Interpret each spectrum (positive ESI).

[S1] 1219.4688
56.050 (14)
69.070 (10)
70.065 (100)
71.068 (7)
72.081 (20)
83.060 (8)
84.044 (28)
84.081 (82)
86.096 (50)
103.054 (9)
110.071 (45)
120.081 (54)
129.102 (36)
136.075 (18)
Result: Small ions: 136.075 C8H10NO+, 129.102 C6H13N2O+, 120.081 C8H10N+, 110.071 C5H8N3+, 103.054 C8H7+, 86.096 C5H12N+, 84.081 C5H10N+, 84.044 C4H6NO+, 83.060 C4H7N2+, 72.081 C4H10N+, 70.065 C4H8N+, 69.070 C5H9+, 56.050 C3H6N+. RT = 4.8 min

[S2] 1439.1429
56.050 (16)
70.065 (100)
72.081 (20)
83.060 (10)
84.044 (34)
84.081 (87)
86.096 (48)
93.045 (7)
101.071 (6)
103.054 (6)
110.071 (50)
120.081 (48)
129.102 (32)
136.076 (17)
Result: Small ions: 136.076 C8H10NO+, 129.102 C6H13N2O+, 120.081 C8H10N+, 110.071 C5H8N3+, 103.054 C8H7+, 101.071 C4H9N2O+, 93.045 C5H5N2+, 86.096 C5H12N+, 84.081 C5H10N+, 84.044 C4H6NO+, 83.060 C4H7N2+, 72.081 C4H10N+, 70.065 C4H8N+, 56.050 C3H6N+. RT = 4.8 min

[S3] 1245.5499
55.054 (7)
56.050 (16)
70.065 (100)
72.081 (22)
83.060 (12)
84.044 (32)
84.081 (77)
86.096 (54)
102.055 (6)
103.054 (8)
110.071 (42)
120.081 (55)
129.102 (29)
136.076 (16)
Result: Small ions: 136.076 C8H10NO+, 129.102 C6H13N2O+, 120.081 C8H10N+, 110.071 C5H8N3+, 103.054 C8H7+, 102.055 C4H8NO2+, 86.096 C5H12N+, 84.081 C5H10N+, 84.044 C4H6NO+, 83.060 C4H7N2+, 72.081 C4H10N+, 70.065 C4H8N+, 56.050 C3H6N+, 55.054 C4H7+. RT = 4.8 min

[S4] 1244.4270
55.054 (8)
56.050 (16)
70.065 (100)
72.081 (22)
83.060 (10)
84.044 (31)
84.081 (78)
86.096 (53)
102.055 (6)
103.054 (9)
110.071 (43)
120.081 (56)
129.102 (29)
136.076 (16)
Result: Small ions: 136.076 C8H10NO+, 129.102 C6H13N2O+, 120.081 C8H10N+, 110.071 C5H8N3+, 103.054 C8H7+, 102.055 C4H8NO2+, 86.096 C5H12N+, 84.081 C5H10N+, 84.044 C4H6NO+, 83.060 C4H7N2+, 72.081 C4H10N+, 70.065 C4H8N+, 56.050 C3H6N+, 55.054 C4H7+. RT = 4.8 min

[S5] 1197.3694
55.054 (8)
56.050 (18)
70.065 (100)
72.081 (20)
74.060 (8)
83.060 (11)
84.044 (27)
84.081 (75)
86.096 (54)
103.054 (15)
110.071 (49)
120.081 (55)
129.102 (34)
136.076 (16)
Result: Small ions: 136.076 C8H10NO+, 129.102 C6H13N2O+, 120.081 C8H10N+, 110.071 C5H8N3+, 103.054 C8H7+, 86.096 C5H12N+, 84.081 C5H10N+, 84.044 C4H6NO+, 83.060 C4H7N2+, 74.060 C3H8NO+, 72.081 C4H10N+, 70.065 C4H8N+, 56.050 C3H6N+, 55.054 C4H7+. RT = 4.8 min

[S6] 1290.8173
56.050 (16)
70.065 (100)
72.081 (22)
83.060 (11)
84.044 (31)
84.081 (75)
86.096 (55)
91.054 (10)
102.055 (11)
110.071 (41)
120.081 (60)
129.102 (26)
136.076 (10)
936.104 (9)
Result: Small ions: 136.076 C8H10NO+, 129.102 C6H13N2O+, 120.081 C8H10N+, 110.071 C5H8N3+, 102.055 C4H8NO2+, 91.054 C7H7+, 86.096 C5H12N+, 84.081 C5H10N+, 84.044 C4H6NO+, 83.060 C4H7N2+, 72.081 C4H10N+, 70.065 C4H8N+, 56.050 C3H6N+. RT = 4.8 min

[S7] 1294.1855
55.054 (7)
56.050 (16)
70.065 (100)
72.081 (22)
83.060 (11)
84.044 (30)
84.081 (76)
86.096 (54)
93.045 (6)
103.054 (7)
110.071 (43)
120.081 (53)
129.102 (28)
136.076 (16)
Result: Small ions: 136.076 C8H10NO+, 129.102 C6H13N2O+, 120.081 C8H10N+, 110.071 C5H8N3+, 103.054 C8H7+, 93.045 C5H5N2+, 86.096 C5H12N+, 84.081 C5H10N+, 84.044 C4H6NO+, 83.060 C4H7N2+, 72.081 C4H10N+, 70.065 C4H8N+, 56.050 C3H6N+, 55.054 C4H7+. RT = 4.8 min

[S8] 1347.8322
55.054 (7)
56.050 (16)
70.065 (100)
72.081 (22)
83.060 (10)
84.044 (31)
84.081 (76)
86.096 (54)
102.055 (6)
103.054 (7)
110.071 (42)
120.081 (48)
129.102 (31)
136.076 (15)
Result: Small ions: 136.076 C8H10NO+, 129.102 C6H13N2O+, 120.081 C8H10N+, 110.071 C5H8N3+, 103.054 C8H7+, 102.055 C4H8NO2+, 86.096 C5H12N+, 84.081 C5H10N+, 84.044 C4H6NO+, 83.060 C4H7N2+, 72.081 C4H10N+, 70.065 C4H8N+, 56.050 C3H6N+, 55.054 C4H7+. RT = 4.8 min

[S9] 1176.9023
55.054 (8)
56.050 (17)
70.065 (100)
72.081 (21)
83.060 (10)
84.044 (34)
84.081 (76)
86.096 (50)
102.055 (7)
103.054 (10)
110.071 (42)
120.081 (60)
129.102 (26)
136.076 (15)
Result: Small ions: 136.076 C8H10NO+, 129.102 C6H13N2O+, 120.081 C8H10N+, 110.071 C5H8N3+, 103.054 C8H7+, 102.055 C4H8NO2+, 86.096 C5H12N+, 84.081 C5H10N+, 84.044 C4H6NO+, 83.060 C4H7N2+, 72.081 C4H10N+, 70.065 C4H8N+, 56.050 C3H6N+, 55.054 C4H7+. RT = 4.8 min

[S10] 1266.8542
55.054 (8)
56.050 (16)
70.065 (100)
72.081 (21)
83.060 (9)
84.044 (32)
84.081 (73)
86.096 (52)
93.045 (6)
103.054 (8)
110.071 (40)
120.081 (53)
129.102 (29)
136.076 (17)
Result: Small ions: 136.076 C8H10NO+, 129.102 C6H13N2O+, 120.081 C8H10N+, 110.071 C5H8N3+, 103.054 C8H7+, 93.045 C5H5N2+, 86.096 C5H12N+, 84.081 C5H10N+, 84.044 C4H6NO+, 83.060 C4H7N2+, 72.081 C4H10N+, 70.065 C4H8N+, 56.050 C3H6N+, 55.054 C4H7+. RT = 4.8 min

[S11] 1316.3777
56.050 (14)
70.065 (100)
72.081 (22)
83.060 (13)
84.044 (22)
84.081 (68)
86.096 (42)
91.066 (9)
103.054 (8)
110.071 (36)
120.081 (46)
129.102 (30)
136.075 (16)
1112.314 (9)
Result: Small ions: 136.075 C8H10NO+, 129.102 C6H13N2O+, 120.081 C8H10N+, 110.071 C5H8N3+, 103.054 C8H7+, 86.096 C5H12N+, 84.081 C5H10N+, 84.044 C4H6NO+, 83.060 C4H7N2+, 72.081 C4H10N+, 70.065 C4H8N+, 56.050 C3H6N+. RT = 4.8 min

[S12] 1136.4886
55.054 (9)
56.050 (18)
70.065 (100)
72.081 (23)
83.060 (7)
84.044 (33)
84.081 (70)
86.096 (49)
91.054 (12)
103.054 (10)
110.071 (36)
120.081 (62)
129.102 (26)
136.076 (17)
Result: Small ions: 136.076 C8H10NO+, 129.102 C6H13N2O+, 120.081 C8H10N+, 110.071 C5H8N3+, 103.054 C8H7+, 91.054 C7H7+, 86.096 C5H12N+, 84.081 C5H10N+, 84.044 C4H6NO+, 83.060 C4H7N2+, 72.081 C4H10N+, 70.065 C4H8N+, 56.050 C3H6N+, 55.054 C4H7+. RT = 4.9 min

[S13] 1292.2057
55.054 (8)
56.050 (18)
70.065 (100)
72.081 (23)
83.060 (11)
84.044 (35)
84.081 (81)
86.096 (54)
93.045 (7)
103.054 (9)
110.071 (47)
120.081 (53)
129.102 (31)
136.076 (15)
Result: Small ions: 136.076 C8H10NO+, 129.102 C6H13N2O+, 120.081 C8H10N+, 110.071 C5H8N3+, 103.054 C8H7+, 93.045 C5H5N2+, 86.096 C5H12N+, 84.081 C5H10N+, 84.044 C4H6NO+, 83.060 C4H7N2+, 72.081 C4H10N+, 70.065 C4H8N+, 56.050 C3H6N+, 55.054 C4H7+. RT = 4.9 min

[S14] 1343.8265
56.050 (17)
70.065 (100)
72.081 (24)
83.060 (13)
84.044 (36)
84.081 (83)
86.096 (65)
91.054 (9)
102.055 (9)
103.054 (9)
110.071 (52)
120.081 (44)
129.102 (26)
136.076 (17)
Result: Small ions: 136.076 C8H10NO+, 129.102 C6H13N2O+, 120.081 C8H10N+, 110.071 C5H8N3+, 103.054 C8H7+, 102.055 C4H8NO2+, 91.054 C7H7+, 86.096 C5H12N+, 84.081 C5H10N+, 84.044 C4H6NO+, 83.060 C4H7N2+, 72.081 C4H10N+, 70.065 C4H8N+, 56.050 C3H6N+. RT = 4.9 min

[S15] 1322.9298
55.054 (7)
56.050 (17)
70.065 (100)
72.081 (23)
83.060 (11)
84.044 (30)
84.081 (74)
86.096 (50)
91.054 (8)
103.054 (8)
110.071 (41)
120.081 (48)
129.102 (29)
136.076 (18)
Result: Small ions: 136.076 C8H10NO+, 129.102 C6H13N2O+, 120.081 C8H10N+, 110.071 C5H8N3+, 103.054 C8H7+, 91.054 C7H7+, 86.096 C5H12N+, 84.081 C5H10N+, 84.044 C4H6NO+, 83.060 C4H7N2+, 72.081 C4H10N+, 70.065 C4H8N+, 56.050 C3H6N+, 55.054 C4H7+. RT = 4.9 min

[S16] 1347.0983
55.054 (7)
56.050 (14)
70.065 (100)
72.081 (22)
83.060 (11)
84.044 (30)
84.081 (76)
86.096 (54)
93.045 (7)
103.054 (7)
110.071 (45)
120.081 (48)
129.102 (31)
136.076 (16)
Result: Small ions: 136.076 C8H10NO+, 129.102 C6H13N2O+, 120.081 C8H10N+, 110.071 C5H8N3+, 103.054 C8H7+, 93.045 C5H5N2+, 86.096 C5H12N+, 84.081 C5H10N+, 84.044 C4H6NO+, 83.060 C4H7N2+, 72.081 C4H10N+, 70.065 C4H8N+, 56.050 C3H6N+, 55.054 C4H7+. RT = 4.9 min

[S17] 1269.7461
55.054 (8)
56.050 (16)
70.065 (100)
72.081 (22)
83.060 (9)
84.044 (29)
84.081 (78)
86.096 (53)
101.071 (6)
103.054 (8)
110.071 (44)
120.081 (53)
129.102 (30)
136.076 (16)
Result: Small ions: 136.076 C8H10NO+, 129.102 C6H13N2O+, 120.081 C8H10N+, 110.071 C5H8N3+, 103.054 C8H7+, 101.071 C4H9N2O+, 86.096 C5H12N+, 84.081 C5H10N+, 84.044 C4H6NO+, 83.060 C4H7N2+, 72.081 C4H10N+, 70.065 C4H8N+, 56.050 C3H6N+, 55.054 C4H7+. RT = 4.9 min

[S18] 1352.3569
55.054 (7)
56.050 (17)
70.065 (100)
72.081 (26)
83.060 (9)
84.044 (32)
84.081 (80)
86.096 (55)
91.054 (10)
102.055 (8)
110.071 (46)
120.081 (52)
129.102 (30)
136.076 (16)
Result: Small ions: 136.076 C8H10NO+, 129.102 C6H13N2O+, 120.081 C8H10N+, 110.071 C5H8N3+, 102.055 C4H8NO2+, 91.054 C7H7+, 86.096 C5H12N+, 84.081 C5H10N+, 84.044 C4H6NO+, 83.060 C4H7N2+, 72.081 C4H10N+, 70.065 C4H8N+, 56.050 C3H6N+, 55.054 C4H7+. RT = 4.9 min

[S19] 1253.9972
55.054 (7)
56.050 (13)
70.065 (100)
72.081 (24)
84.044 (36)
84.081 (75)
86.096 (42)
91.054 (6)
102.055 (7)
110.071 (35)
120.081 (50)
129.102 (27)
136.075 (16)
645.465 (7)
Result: Small ions: 136.075 C8H10NO+, 129.102 C6H13N2O+, 120.081 C8H10N+, 110.071 C5H8N3+, 102.055 C4H8NO2+, 91.054 C7H7+, 86.096 C5H12N+, 84.081 C5H10N+, 84.044 C4H6NO+, 72.081 C4H10N+, 70.065 C4H8N+, 56.050 C3H6N+, 55.054 C4H7+. RT = 4.9 min

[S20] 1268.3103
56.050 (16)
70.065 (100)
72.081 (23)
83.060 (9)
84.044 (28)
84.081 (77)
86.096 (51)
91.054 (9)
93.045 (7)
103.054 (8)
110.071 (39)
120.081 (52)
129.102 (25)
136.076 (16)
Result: Small ions: 136.076 C8H10NO+, 129.102 C6H13N2O+, 120.081 C8H10N+, 110.071 C5H8N3+, 103.054 C8H7+, 93.045 C5H5N2+, 91.054 C7H7+, 86.096 C5H12N+, 84.081 C5H10N+, 84.044 C4H6NO+, 83.060 C4H7N2+, 72.081 C4H10N+, 70.065 C4H8N+, 56.050 C3H6N+. RT = 5.0 min

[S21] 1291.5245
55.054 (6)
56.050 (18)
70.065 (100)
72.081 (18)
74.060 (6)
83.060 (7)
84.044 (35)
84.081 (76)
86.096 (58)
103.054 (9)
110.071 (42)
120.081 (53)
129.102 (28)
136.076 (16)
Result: Small ions: 136.076 C8H10NO+, 129.102 C6H13N2O+, 120.081 C8H10N+, 110.071 C5H8N3+, 103.054 C8H7+, 86.096 C5H12N+, 84.081 C5H10N+, 84.044 C4H6NO+, 83.060 C4H7N2+, 74.060 C3H8NO+, 72.081 C4H10N+, 70.065 C4H8N+, 56.050 C3H6N+, 55.054 C4H7+. RT = 5.0 min

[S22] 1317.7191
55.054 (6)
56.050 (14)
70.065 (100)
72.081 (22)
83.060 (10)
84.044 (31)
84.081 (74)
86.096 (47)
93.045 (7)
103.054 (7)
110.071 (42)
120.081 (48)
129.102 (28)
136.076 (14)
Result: Small ions: 136.076 C8H10NO+, 129.102 C6H13N2O+, 120.081 C8H10N+, 110.071 C5H8N3+, 103.054 C8H7+, 93.045 C5H5N2+, 86.096 C5H12N+, 84.081 C5H10N+, 84.044 C4H6NO+, 83.060 C4H7N2+, 72.081 C4H10N+, 70.065 C4H8N+, 56.050 C3H6N+, 55.054 C4H7+. RT = 5.0 min

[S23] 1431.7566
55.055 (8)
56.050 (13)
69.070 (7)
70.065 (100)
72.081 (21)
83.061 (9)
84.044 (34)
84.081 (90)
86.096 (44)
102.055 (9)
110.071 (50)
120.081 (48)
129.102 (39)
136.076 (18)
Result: Small ions: 136.076 C8H10NO+, 129.102 C6H13N2O+, 120.081 C8H10N+, 110.071 C5H8N3+, 102.055 C4H8NO2+, 86.096 C5H12N+, 84.081 C5H10N+, 84.044 C4H6NO+, 83.061 C4H7N2+, 72.081 C4H10N+, 70.065 C4H8N+, 69.070 C5H9+, 56.050 C3H6N+, 55.055 C4H7+. RT = 5.0 min

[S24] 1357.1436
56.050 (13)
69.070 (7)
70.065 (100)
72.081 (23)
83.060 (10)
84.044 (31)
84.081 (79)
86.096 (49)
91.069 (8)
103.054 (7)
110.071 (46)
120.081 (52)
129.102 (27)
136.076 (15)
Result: Small ions: 136.076 C8H10NO+, 129.102 C6H13N2O+, 120.081 C8H10N+, 110.071 C5H8N3+, 103.054 C8H7+, 86.096 C5H12N+, 84.081 C5H10N+, 84.044 C4H6NO+, 83.060 C4H7N2+, 72.081 C4H10N+, 70.065 C4H8N+, 69.070 C5H9+, 56.050 C3H6N+. RT = 5.0 min

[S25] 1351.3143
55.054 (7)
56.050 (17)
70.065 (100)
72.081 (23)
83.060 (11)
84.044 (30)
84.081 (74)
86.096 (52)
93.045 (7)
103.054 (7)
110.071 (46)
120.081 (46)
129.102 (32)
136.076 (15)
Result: Small ions: 136.076 C8H10NO+, 129.102 C6H13N2O+, 120.081 C8H10N+, 110.071 C5H8N3+, 103.054 C8H7+, 93.045 C5H5N2+, 86.096 C5H12N+, 84.081 C5H10N+, 84.044 C4H6NO+, 83.060 C4H7N2+, 72.081 C4H10N+, 70.065 C4H8N+, 56.050 C3H6N+, 55.054 C4H7+. RT = 5.0 min

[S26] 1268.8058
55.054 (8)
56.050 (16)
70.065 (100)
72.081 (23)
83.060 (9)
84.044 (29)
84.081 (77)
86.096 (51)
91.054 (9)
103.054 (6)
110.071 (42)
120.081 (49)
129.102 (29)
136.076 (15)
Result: Small ions: 136.076 C8H10NO+, 129.102 C6H13N2O+, 120.081 C8H10N+, 110.071 C5H8N3+, 103.054 C8H7+, 91.054 C7H7+, 86.096 C5H12N+, 84.081 C5H10N+, 84.044 C4H6NO+, 83.060 C4H7N2+, 72.081 C4H10N+, 70.065 C4H8N+, 56.050 C3H6N+, 55.054 C4H7+. RT = 5.0 min

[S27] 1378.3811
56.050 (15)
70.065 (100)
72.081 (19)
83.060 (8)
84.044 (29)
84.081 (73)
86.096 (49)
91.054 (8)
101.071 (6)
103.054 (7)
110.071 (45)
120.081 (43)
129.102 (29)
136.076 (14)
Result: Small ions: 136.076 C8H10NO+, 129.102 C6H13N2O+, 120.081 C8H10N+, 110.071 C5H8N3+, 103.054 C8H7+, 101.071 C4H9N2O+, 91.054 C7H7+, 86.096 C5H12N+, 84.081 C5H10N+, 84.044 C4H6NO+, 83.060 C4H7N2+, 72.081 C4H10N+, 70.065 C4H8N+, 56.050 C3H6N+. RT = 5.0 min

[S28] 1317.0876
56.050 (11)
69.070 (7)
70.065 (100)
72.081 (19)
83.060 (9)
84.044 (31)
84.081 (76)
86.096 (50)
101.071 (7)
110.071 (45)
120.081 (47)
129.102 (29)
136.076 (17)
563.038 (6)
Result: Small ions: 136.076 C8H10NO+, 129.102 C6H13N2O+, 120.081 C8H10N+, 110.071 C5H8N3+, 101.071 C4H9N2O+, 86.096 C5H12N+, 84.081 C5H10N+, 84.044 C4H6NO+, 83.060 C4H7N2+, 72.081 C4H10N+, 70.065 C4H8N+, 69.070 C5H9+, 56.050 C3H6N+. RT = 5.0 min

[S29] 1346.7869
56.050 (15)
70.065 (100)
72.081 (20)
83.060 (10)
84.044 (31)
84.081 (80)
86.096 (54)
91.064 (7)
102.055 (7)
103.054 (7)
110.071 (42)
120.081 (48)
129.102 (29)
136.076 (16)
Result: Small ions: 136.076 C8H10NO+, 129.102 C6H13N2O+, 120.081 C8H10N+, 110.071 C5H8N3+, 103.054 C8H7+, 102.055 C4H8NO2+, 86.096 C5H12N+, 84.081 C5H10N+, 84.044 C4H6NO+, 83.060 C4H7N2+, 72.081 C4H10N+, 70.065 C4H8N+, 56.050 C3H6N+. RT = 5.0 min

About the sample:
Species: Mus musculus
Acquired on: Q Exactive
Study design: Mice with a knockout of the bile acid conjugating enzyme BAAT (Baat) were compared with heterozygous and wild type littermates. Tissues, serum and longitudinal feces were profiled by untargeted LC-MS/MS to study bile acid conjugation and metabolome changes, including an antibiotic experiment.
This injection: genotype: Baat knockout; material: blood serum; extract: 70% methanol
Study: BAAT knockout mouse metabolome
